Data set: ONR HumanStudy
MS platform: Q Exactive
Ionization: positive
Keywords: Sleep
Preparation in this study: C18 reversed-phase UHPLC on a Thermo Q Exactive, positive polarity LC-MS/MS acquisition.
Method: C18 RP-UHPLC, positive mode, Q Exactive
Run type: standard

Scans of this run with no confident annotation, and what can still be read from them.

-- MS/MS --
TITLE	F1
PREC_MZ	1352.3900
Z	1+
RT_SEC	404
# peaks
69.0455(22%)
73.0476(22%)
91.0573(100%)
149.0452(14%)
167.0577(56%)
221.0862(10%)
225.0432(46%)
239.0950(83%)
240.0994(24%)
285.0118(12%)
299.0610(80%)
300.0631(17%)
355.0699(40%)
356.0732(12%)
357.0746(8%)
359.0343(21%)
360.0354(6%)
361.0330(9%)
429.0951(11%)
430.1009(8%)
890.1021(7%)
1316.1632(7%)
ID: Reads as siloxane background ion.

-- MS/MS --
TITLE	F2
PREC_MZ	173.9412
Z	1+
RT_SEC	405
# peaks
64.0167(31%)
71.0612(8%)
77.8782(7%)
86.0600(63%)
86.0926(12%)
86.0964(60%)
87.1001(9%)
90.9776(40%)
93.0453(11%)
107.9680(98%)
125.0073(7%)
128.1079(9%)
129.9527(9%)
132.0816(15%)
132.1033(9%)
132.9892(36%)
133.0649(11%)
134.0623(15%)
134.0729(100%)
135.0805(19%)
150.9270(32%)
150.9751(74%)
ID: Not annotated.

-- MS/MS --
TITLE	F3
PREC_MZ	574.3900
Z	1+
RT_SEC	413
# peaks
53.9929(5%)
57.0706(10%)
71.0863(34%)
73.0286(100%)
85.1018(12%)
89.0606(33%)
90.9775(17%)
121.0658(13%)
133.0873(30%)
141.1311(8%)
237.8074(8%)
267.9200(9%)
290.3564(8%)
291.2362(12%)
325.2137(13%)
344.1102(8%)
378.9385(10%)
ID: Not annotated.

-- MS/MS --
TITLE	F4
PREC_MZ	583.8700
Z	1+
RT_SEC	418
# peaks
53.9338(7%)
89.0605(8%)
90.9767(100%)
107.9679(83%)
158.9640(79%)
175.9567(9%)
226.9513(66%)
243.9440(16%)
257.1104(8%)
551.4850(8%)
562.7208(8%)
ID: Reads as inorganic or metal-containing ion.

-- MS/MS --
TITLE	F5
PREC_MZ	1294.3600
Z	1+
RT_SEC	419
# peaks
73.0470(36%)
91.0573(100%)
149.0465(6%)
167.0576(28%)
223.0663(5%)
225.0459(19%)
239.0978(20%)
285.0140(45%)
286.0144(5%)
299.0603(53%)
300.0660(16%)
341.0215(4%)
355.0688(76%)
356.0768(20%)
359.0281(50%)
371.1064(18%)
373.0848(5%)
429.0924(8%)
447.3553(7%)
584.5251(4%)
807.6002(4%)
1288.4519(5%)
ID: Reads as siloxane background ion.

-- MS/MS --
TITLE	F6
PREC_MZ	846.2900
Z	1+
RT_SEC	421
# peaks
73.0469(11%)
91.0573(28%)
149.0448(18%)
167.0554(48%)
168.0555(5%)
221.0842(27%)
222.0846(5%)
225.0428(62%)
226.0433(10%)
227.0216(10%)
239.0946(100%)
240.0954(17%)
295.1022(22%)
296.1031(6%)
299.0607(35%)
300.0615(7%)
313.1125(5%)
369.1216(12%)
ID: Reads as siloxane background ion.

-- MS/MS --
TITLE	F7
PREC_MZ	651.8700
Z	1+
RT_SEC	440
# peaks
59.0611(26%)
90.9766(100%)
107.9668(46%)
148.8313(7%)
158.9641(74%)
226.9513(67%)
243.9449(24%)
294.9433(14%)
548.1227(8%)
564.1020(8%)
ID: Reads as inorganic or metal-containing ion.

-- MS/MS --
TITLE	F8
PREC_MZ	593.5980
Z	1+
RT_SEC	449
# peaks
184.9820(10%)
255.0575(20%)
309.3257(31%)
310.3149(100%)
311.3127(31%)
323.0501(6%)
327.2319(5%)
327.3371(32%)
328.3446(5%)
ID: Tentative composition C38H77N2O2+. The call may need more than this one scan. Some main peaks are unassigned, so the spectrum may be mixed.

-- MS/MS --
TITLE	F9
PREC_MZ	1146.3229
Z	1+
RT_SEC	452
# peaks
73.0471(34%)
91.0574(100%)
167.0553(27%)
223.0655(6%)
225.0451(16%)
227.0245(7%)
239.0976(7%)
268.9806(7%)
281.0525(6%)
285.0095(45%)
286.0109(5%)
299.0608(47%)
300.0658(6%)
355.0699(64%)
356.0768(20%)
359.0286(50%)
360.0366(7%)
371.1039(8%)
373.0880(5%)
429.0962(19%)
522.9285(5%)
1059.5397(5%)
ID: Reads as siloxane background ion.

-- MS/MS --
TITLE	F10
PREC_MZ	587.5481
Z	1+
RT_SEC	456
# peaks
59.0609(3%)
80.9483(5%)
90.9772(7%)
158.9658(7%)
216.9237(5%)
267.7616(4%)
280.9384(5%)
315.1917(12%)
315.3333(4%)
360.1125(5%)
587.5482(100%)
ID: Reads as inorganic or metal-containing ion.

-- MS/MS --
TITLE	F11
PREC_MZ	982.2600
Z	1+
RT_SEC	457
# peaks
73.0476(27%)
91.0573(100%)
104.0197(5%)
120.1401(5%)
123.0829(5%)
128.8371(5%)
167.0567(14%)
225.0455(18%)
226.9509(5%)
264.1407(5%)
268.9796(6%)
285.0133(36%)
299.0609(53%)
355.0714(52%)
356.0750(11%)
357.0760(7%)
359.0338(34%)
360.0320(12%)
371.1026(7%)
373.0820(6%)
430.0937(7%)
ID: Reads as siloxane background ion.

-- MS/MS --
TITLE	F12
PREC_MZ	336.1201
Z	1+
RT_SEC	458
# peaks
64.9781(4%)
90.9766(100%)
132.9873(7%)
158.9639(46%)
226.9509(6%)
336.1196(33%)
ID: Composition C18H19NNaO4+; not identified further. This ion alone may not settle the call. Some main peaks are unassigned, so the spectrum may be mixed.

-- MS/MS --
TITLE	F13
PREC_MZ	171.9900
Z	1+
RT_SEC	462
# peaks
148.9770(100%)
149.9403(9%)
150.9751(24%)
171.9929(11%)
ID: Reads as inorganic or metal-containing ion.

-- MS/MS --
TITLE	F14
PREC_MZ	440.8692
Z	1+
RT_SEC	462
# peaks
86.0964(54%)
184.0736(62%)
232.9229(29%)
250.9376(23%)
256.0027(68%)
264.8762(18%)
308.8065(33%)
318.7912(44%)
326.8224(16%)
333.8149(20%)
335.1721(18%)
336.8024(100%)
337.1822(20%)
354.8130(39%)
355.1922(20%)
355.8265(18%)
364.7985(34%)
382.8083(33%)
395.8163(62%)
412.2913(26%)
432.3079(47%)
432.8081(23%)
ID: No annotation.

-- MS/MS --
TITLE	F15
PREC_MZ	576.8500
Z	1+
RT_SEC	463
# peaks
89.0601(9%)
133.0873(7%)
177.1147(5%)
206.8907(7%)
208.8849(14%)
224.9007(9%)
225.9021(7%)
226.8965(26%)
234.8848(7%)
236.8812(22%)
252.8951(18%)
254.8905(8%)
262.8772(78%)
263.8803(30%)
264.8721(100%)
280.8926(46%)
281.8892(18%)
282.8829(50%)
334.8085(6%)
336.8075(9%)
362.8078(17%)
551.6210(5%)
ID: Reads as inorganic or metal-containing ion.
